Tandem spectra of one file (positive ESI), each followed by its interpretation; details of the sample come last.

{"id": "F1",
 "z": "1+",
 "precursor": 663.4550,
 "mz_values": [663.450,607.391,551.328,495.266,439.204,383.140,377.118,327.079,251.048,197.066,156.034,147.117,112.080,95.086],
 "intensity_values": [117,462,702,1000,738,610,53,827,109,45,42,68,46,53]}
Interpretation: Ranked ion formulas (unconfirmed): C42H64O4P+, score 0.47. Losses from the precursor: C4H8 to 607.391. Small ions: 147.117 C11H15+, 95.086 C7H11+. RT 13.9 min.

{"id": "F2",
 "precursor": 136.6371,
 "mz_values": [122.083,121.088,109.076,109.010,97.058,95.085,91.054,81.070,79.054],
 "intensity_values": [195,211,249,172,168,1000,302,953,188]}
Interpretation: Unassigned. RT 13.9 min.

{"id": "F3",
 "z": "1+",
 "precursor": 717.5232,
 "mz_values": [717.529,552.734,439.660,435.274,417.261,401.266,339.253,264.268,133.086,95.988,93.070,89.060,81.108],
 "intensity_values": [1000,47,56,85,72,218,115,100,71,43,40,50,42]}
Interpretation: Small ions: 133.086 C6H13O3+, 93.070 C7H9+, 89.060 C4H9O2+. Possible markers: 133.086 (polyethylene glycol unit), 89.060 (polyethylene glycol unit). RT 14.0 min.

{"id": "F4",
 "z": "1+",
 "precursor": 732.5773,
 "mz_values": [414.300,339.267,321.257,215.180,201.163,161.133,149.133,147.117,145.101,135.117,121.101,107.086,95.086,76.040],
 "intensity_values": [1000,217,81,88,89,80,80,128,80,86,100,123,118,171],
 "ann": ["C26H40NO3+","","C24H33+","C16H23+","","C12H17+","C11H17+","C11H15+","C11H13+","","","C8H11+","C7H11+","C2H6NO2+"]}
Interpretation: Likely formula C44H77NO7 ([M+H]+, ion C44H78NO7+). Confidence 0.90. RT 14.0 min.
Chance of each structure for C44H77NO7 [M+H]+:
CCCCCCC(O)CCCCCCCCCCC(=O)OC1CCC2(C)C(CCC3C2CC(O)C2(C)C(C(C)CCC(=O)NCC(=O)O)CCC32)C1 (in silico), p=22%
not listed, p=78%

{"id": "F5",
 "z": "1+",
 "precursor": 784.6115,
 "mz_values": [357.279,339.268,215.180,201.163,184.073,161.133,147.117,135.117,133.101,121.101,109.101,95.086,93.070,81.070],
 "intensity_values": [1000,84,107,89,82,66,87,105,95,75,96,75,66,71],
 "ann": ["C24H37O2+","C24H35O+","C16H23+","C15H21+","","C12H17+","C11H15+","","C10H13+","","C8H13+","C7H11+","C7H9+","C6H9+"]}
Interpretation: Tentative composition C48H82NO7+. Confidence 0.54. RT 14.0 min.
Chance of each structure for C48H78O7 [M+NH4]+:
CC(CCC(=O)O)C1CCC2C3C(O)CC4CC(OC(=O)CCC(C)C5CCC6C7CCC8CC(O)CCC8(C)C7CC(O)C56C)CCC4(C)C3CCC12C, p=15%
CC(CCC(=O)OC1CCC2(C)C(C1)CC(O)C1C2CCC2(C)C(C(C)CCC(=O)O)CCC12)C1CCC2C3C(O)CC4CC(O)CCC4(C)C3CCC12C, p=12%
CC(CCC(=O)OC(=O)CCC(C)C1CCC2C3C(O)CC4CC(O)CCC4(C)C3CCC12C)C1CCC2C3C(O)CC4CC(O)CCC4(C)C3CCC12C, p=3%
not listed, p=70%

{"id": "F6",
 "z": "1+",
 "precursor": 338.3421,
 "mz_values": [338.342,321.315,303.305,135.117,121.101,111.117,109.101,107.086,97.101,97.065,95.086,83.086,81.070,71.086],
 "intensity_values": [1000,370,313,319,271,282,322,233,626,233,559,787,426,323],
 "ann": ["C22H44NO+ (precursor)","C22H41O+ (loss of NH3)","C22H39+ (loss of H2O + NH3)","","","C8H15+","C8H13+","C8H11+","C7H13+","C6H9O+","C7H11+","C6H11+","C6H9+","C5H11+"]}
Interpretation: Likely formula C22H43NO ([M+H]+, ion C22H44NO+). Class: Fatty Acyls. Confidence 0.98. RT 14.1 min.

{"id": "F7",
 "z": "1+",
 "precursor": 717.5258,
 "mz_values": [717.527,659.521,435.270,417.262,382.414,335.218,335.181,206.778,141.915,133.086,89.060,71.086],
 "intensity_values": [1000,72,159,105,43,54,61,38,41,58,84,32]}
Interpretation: Small ions: 133.086 C6H13O3+, 89.060 C4H9O2+, 71.086 C5H11+. Possible markers: 133.086 (polyethylene glycol unit), 89.060 (polyethylene glycol unit). RT 14.1 min.

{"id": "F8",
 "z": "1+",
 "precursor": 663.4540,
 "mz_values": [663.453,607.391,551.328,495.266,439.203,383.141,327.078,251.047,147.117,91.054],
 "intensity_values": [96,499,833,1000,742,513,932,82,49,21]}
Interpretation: Ranked ion formulas (unconfirmed): C42H64O4P+, score 0.62. The first would be C42H63O4P as [M+H]+. Assuming C42H64O4P+: fragment formulas: 607.391 C38H56O4P+, 551.328 C34H48O4P+, 495.266 C30H40O4P+, 439.203 C26H32O4P+, 383.141 C22H24O4P+, 327.078 C18H16O4P+, 251.047 C12H12O4P+, 147.117 C11H15+. Losses from the precursor: C4H8 to 607.391. RT 14.2 min.

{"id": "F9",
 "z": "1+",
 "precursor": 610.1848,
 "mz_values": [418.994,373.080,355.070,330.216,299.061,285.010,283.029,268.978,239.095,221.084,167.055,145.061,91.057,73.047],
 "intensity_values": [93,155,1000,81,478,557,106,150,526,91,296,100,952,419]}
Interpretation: Reads as siloxane background ion. Confidence 0.95. RT 14.3 min.

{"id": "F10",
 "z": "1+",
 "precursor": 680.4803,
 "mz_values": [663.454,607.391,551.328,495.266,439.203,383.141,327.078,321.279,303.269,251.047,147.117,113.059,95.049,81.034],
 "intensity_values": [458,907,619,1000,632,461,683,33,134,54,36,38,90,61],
 "ann": ["C42H64O4P+ (loss of NH3)","C38H56O4P+ (loss of C4H11N)","C34H48O4P+ (loss of C8H19N)","C30H40O4P+ (loss of C12H27N)","C26H32O4P+","C22H24O4P+","C18H16O4P+","","C21H35O+","C12H12O4P+","","","C6H7O+","C5H5O+"]}
Interpretation: Likely Tris(2,4-di-tert-butylphenyl)phosphate, CC(C)(C)c1ccc(OP(=O)(Oc2ccc(C(C)(C)C)cc2C(C)(C)C)Oc2ccc(C(C)(C)C)cc2C(C)(C)C)c(C(C)(C)C)c1 (C42H63O4P, [M+NH4]+). Class: Organic phosphoric acids and derivatives. Confidence 0.82. RT 14.3 min.
Chance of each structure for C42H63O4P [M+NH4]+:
Tris(2,4-di-tert-butylphenyl)phosphate, CC(C)(C)c1ccc(OP(=O)(Oc2ccc(C(C)(C)C)cc2C(C)(C)C)Oc2ccc(C(C)(C)C)cc2C(C)(C)C)c(C(C)(C)C)c1, p=82%
not listed, p=18%

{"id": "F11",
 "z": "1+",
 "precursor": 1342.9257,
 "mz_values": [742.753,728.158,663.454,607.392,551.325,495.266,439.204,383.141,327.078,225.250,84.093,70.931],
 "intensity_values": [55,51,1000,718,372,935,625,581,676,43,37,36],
 "ann": ["","","","","","C30H40O4P+","C26H32O4P+","C22H24O4P+","C18H16O4P+","","",""]}
Interpretation: Tentative composition C84H130NO8P2+. This ion alone may not settle the call. Confidence 0.84. RT 14.4 min.

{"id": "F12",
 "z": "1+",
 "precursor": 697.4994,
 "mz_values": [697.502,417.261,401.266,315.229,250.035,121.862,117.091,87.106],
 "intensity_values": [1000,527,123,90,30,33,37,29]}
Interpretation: Ranked ion formulas (unconfirmed): C38H69N2O9+, score 0.24. Small ions: 117.091 C6H13O2+. RT 14.4 min.

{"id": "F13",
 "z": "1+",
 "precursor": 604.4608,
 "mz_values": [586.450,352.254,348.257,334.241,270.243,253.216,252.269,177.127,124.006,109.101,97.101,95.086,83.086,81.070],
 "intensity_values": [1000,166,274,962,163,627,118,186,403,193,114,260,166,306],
 "ann": ["C33H64NO5S+ (loss of H2O)","","C18H38NO3S+","C17H36NO3S+","C16H32NO2+","C16H29O2+","C17H34N+","C12H17O+","C2H6NO3S+","C8H13+","C7H13+","C7H11+","C6H11+","C6H9+"]}
Interpretation: Likely formula C33H65NO6S ([M+H]+, ion C33H66NO6S+). Class: Fatty Acyls. Confidence 0.81. RT 14.4 min.

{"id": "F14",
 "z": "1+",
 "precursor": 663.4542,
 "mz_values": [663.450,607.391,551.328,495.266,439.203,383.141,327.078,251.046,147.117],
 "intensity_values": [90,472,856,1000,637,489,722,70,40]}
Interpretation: Ranked ion formulas (unconfirmed): C42H64O4P+, score 0.74. The first would be C42H63O4P as [M+H]+. Assuming C42H64O4P+: peaks explained: 607.391 C38H56O4P+, 551.328 C34H48O4P+, 495.266 C30H40O4P+, 439.203 C26H32O4P+, 383.141 C22H24O4P+, 327.078 C18H16O4P+, 251.046 C12H12O4P+, 147.117 C11H15+. Losses from the precursor: C4H8 to 607.391. RT 14.4 min.

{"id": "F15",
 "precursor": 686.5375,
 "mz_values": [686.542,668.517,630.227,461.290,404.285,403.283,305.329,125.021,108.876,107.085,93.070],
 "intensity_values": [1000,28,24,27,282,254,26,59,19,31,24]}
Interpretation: Small ions: 107.085 C8H11+, 93.070 C7H9+. RT 14.4 min.

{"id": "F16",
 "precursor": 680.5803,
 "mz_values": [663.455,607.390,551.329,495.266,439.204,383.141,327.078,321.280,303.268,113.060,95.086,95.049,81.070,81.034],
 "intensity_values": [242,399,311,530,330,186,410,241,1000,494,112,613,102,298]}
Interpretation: Small ions: 113.060 C6H9O2+, 95.086 C7H11+, 95.049 C6H7O+, 81.070 C6H9+, 81.034 C5H5O+. RT 14.5 min.

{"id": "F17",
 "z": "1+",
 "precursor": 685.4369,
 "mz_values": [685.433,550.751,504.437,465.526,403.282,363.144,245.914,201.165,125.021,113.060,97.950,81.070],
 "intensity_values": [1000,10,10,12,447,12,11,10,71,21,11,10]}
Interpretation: Tentative composition C42H63NaO4P+. This ion alone may not settle the call. RT 14.5 min.

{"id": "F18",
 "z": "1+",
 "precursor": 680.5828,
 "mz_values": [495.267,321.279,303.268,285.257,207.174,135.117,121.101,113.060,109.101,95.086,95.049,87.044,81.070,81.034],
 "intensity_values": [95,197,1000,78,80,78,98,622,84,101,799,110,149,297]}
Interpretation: Ranked ion formulas (unconfirmed): C41H78NO6+, score 0.86. The first would be C41H74O6 as [M+NH4]+. Assuming C41H78NO6+: peaks explained: 321.279 C21H37O2+, 303.268 C21H35O+, 285.257 C21H33+, 207.174 C14H23O+, 113.060 C6H9O2+, 109.101 C8H13+, 95.086 C7H11+, 95.049 C6H7O+, 87.044 C4H7O2+, 81.070 C6H9+, 81.034 C5H5O+. RT 14.6 min.

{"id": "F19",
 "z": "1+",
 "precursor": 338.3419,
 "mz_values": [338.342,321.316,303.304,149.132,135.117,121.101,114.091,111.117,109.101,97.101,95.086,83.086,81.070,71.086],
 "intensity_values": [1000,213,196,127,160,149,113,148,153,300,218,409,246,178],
 "ann": ["C22H44NO+ (precursor)","C22H41O+ (loss of NH3)","C22H39+ (loss of H2O + NH3)","C11H17+ (loss of C11H27NO)","","","C6H12NO+","C8H15+","C8H13+","C7H13+","C7H11+","C6H11+","C6H9+","C5H11+"]}
Interpretation: Likely formula C22H43NO ([M+H]+, ion C22H44NO+). Class: Fatty Acyls. Confidence 0.97. RT 14.6 min.

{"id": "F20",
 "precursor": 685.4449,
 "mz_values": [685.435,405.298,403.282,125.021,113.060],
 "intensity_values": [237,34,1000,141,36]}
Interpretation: Ranked ion formulas (unconfirmed): C42H62NaO6+, score 0.13. RT 14.6 min.

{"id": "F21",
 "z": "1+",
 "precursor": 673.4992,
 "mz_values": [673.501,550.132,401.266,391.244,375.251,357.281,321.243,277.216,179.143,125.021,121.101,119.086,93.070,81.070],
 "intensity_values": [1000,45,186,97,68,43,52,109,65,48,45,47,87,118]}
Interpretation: Small ions: 93.070 C7H9+, 81.070 C6H9+. RT 14.6 min.

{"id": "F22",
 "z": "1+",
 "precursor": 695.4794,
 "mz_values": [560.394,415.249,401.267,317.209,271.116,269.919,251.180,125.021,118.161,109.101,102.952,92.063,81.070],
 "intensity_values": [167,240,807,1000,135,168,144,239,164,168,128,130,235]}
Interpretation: Small ions: 109.101 C8H13+, 81.070 C6H9+. RT 14.6 min.

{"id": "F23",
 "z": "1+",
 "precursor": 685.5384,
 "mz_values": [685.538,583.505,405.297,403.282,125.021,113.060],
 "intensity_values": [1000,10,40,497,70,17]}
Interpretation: Ranked ion formulas (unconfirmed): C41H74NaO6+, score 0.26. RT 14.6 min.

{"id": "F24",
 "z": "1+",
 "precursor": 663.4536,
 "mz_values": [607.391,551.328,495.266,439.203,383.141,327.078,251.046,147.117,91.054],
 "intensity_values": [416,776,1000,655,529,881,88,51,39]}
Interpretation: Ranked ion formulas (unconfirmed): C42H64O4P+, score 0.62. The first would be C42H63O4P as [M+H]+. Assuming C42H64O4P+: peaks explained: 607.391 C38H56O4P+, 551.328 C34H48O4P+, 495.266 C30H40O4P+, 439.203 C26H32O4P+, 383.141 C22H24O4P+, 327.078 C18H16O4P+, 251.046 C12H12O4P+, 147.117 C11H15+. Losses from the precursor: C4H8 to 607.391. RT 14.7 min.

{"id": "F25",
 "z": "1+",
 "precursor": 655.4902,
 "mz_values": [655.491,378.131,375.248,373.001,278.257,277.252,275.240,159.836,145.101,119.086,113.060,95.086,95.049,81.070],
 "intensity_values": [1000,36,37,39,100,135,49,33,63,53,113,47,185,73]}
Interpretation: Small ions: 145.101 C11H13+, 113.060 C6H9O2+, 95.086 C7H11+, 95.049 C6H7O+, 81.070 C6H9+. RT 14.7 min.

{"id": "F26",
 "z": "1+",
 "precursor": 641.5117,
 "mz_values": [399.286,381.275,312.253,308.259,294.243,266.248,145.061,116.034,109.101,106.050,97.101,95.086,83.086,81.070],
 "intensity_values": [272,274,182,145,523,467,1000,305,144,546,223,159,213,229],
 "ann": ["C21H39N2O5+","C21H37N2O4+","C18H34NO3+","C19H34NO2+","C18H32NO2+","C17H32NO+","C5H9N2O3+","C4H6NO3+","C8H13+","C3H8NO3+","C7H13+","C7H11+","C6H11+","C6H9+"]}
Interpretation: Likely formula C36H68N2O7 ([M+H]+, ion C36H69N2O7+). Class: Carboxylic acids and derivatives. Confidence 0.96. RT 14.7 min.
Chance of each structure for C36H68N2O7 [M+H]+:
CC(C)CCCCCCCCCCCC(=O)OC(CCCCCCCCCCC(C)C)CC(=O)NCC(=O)NC(CO)C(=O)O, p=10%
Topostin D (D640), CCCCCCCCCCCCCC(CC(=O)NCC(=O)NC(CO)C(=O)O)OC(=O)CCCCCCCCCCCC(C)C, p=8%
not listed, p=82%

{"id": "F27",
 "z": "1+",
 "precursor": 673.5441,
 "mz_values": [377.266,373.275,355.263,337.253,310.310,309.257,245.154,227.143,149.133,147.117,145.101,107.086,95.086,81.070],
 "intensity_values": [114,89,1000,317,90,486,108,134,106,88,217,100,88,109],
 "ann": ["","C24H37O3+","C24H35O2+","C24H33O+","","C23H33+","C16H21O2+","C16H19O+","C11H17+","C11H15+","C11H13+","C8H11+","C7H11+","C6H9+"]}
Interpretation: Likely formula C42H72O6 ([M+H]+, ion C42H73O6+). Class: Steroids and steroid derivatives. Confidence 0.77. RT 14.8 min.
Chance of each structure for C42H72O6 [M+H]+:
CCCCCCC(O)CCCCCCCCCCC(=O)OC1CCC2(C)C(CCC3C2CC(=O)C2(C)C(C(C)CCC(=O)O)CCC32)C1 (in silico), p=9%
CCCCCCCCC=CCCCCCCCC(=O)OC1CCC2(C)C(C1)CC(O)C1C2CC(O)C2(C)C(C(C)CCC(=O)O)CCC12, p=3%
not listed, p=88%

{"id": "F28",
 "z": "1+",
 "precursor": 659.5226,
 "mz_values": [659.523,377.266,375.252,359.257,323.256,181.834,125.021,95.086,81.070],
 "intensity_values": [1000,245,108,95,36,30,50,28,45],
 "ann": ["C39H72NaO6+ (precursor)","C21H38NaO4+","C21H36NaO4+","C23H35O3+","C18H36NaO3+","","C4H6NaO3+","C7H11+","C6H9+"]}
Interpretation: Tentative composition C39H72NaO6+. Confidence 0.85. RT 14.8 min.

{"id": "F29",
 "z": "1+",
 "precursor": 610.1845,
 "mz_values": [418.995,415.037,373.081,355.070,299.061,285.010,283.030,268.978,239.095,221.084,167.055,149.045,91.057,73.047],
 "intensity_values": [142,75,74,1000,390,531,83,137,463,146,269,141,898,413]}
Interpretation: Reads as siloxane background ion. Confidence 0.95. RT 14.8 min.

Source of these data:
Organisms in the study include: Homo sapiens, Solanum lycopersicum
Acquired on: Q Exactive
Group: mixture percent fecal 1_fecal 2_tomato_serum: 50_50_0_0
Extract: 70/30 methanol/water, SPE
Material: mixture of extracts
Method: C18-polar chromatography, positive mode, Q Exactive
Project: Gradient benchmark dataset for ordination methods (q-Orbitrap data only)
